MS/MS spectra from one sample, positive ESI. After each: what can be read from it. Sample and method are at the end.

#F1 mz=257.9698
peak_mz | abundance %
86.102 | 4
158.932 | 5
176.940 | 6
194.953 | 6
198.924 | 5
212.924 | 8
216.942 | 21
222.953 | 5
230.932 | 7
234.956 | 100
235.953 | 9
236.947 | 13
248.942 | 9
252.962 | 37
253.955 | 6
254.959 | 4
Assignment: Reads as inorganic or metal-containing ion. Estimated probability 0.80. Observed at 113 s.

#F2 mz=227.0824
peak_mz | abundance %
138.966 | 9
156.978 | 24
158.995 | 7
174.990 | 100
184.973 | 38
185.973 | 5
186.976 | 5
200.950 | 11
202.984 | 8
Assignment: Best ion formula, uncertain: C11H12N2NaO2+. Another ion of the same compound would help confirm this. Much of the strong signal is not assigned to this ion. Observed at 114 s.

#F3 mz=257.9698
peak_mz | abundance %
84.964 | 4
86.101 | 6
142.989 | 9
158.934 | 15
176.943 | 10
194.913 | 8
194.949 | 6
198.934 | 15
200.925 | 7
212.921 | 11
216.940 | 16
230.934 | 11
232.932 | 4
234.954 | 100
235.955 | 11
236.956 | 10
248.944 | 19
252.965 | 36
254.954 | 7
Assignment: Reads as inorganic or metal-containing ion. Estimated probability 0.80. Observed at 119 s.

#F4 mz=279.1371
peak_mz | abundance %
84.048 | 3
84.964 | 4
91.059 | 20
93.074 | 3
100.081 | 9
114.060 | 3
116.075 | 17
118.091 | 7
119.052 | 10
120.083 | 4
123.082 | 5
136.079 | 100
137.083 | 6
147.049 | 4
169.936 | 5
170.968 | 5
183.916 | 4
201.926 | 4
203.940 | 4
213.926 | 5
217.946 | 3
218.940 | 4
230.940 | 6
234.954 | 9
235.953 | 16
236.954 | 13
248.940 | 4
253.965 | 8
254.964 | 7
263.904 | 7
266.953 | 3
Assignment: Best ion formula, uncertain: C14H19N2O4+. This scan alone may not settle the call. Much of the strong signal is not assigned to this ion. Observed at 121 s.

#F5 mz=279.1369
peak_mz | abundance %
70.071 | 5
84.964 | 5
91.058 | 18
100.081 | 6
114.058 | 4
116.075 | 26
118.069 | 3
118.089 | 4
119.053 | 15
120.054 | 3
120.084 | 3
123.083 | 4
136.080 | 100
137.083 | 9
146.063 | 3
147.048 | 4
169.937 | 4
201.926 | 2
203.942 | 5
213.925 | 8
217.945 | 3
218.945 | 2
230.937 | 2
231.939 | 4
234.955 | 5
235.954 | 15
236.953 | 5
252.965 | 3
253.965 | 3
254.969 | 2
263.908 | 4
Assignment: Best ion formula, uncertain: C14H19N2O4+. This scan alone may not settle the call. Much of the strong signal is not assigned to this ion. Observed at 122 s.

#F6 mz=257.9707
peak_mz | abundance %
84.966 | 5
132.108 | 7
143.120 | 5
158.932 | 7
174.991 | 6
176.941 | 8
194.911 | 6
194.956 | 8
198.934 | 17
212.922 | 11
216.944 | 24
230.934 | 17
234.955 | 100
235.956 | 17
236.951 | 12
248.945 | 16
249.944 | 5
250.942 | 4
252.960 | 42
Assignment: Reads as inorganic or metal-containing ion. Estimated probability 0.80. Observed at 122 s.

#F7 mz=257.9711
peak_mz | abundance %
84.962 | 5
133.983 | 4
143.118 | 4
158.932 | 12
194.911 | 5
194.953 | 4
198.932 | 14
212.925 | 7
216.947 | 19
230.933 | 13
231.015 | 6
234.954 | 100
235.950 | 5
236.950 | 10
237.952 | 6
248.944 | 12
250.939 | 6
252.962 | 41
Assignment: Reads as inorganic or metal-containing ion. Estimated probability 0.80. Observed at 124 s.

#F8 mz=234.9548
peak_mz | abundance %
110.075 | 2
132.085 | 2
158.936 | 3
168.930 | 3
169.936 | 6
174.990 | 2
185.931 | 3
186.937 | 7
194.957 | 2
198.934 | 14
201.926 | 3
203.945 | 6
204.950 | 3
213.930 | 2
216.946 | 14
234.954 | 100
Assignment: Reads as inorganic or metal-containing ion. Estimated probability 0.80. Observed at 125 s.

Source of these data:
Acquired on: impact
Preparation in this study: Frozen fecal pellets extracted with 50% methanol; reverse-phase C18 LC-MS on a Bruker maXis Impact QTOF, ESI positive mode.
Sample metadata: run type: pooled QC; method: LC-MS C18 positive ESI, maXis Impact
MassIVE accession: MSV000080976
